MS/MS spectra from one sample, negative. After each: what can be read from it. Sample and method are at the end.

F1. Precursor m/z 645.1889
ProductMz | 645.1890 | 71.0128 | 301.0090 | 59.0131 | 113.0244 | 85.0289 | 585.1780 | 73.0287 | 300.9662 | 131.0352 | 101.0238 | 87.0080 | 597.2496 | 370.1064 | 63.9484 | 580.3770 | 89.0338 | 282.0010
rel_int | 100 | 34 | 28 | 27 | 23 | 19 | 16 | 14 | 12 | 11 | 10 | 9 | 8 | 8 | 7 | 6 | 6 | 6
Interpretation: No confident formula. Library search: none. RT 1.4 min. Energy setting: 40.

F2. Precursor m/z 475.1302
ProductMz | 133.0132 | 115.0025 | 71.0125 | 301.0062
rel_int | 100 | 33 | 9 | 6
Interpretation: Tentative composition C16H27O16-. RT 1.4 min. Energy setting: 40.
Annotated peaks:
- 133.0132 = C4H5O5-
- 115.0025 = C4H3O4-
- 71.0125 = C3H3O2-

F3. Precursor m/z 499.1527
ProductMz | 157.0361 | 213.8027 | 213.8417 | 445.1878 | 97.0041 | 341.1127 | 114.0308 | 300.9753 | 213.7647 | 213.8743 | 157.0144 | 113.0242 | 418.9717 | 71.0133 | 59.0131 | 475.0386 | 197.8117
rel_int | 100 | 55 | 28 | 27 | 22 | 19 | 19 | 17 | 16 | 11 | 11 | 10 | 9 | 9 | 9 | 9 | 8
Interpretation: No confident formula. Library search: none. RT 1.4 min. Energy setting: 40.

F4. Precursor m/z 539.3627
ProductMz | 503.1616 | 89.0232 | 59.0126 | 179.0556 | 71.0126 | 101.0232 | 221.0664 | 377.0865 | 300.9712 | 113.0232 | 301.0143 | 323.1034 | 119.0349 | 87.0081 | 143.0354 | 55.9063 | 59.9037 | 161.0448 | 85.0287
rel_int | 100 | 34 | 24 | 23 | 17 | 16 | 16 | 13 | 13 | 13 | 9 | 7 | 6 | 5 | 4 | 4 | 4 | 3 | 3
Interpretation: No confident formula. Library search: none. The spectrum may be mixed. RT 1.4 min. Energy setting: 40.

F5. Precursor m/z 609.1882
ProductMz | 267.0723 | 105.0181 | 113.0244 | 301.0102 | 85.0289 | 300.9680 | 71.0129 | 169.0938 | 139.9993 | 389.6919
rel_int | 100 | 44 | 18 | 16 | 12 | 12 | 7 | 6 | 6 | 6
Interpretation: Tentative composition C21H37O20-. This ion alone may not settle the call. RT 1.4 min. Energy setting: 40.

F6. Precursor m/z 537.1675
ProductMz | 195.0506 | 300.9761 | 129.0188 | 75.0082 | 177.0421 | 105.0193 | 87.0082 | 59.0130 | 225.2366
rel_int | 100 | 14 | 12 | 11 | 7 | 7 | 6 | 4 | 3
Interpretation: No confident formula. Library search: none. RT 1.4 min. Energy setting: 40.

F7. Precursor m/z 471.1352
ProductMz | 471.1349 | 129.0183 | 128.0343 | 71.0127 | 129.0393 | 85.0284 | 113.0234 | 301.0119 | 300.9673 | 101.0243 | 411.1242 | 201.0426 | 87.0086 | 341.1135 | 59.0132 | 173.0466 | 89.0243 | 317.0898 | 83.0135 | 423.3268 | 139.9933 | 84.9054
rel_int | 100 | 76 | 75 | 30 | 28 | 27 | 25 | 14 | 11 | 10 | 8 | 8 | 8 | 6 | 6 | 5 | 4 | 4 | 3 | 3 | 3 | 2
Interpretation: Ion C17H27O15-, likely [M-H]- of C17H28O15; structure open. RT 1.4 min. Energy setting: 40.
Annotated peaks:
- 471.1349 = precursor
- 300.9673 = C6H5O14-
- 129.0183 = C5H5O4-
- 113.0234 = C5H5O3-
- 101.0243 = C4H5O3-
- 89.0243 = C3H5O3-
- 87.0086 = C3H3O3-
- 85.0284 = C4H5O2-
- 83.0135 = C4H3O2-
- 71.0127 = C3H3O2-
- 59.0132 = C2H3O2-

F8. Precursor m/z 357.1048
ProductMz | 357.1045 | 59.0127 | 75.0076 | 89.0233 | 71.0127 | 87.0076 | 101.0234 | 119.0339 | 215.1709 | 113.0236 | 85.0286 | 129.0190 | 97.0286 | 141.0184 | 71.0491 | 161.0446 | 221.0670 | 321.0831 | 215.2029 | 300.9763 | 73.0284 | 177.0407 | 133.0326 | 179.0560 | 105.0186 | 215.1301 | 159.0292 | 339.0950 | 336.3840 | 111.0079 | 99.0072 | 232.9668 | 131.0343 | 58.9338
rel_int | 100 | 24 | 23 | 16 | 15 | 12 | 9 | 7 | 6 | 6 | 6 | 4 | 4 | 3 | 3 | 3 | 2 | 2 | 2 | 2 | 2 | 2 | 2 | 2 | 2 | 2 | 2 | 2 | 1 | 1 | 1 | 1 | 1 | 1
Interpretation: No confident formula. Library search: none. RT 1.4 min. Energy setting: 40.

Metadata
Organism or sample type: Triticum aestivum
Acquired on: Thermo Q Exactive HF-X Orbitrap
Extract: 80% methanol
Method: negative polarity, C18
Material: grain
Strain: Zhoumai 22
Sample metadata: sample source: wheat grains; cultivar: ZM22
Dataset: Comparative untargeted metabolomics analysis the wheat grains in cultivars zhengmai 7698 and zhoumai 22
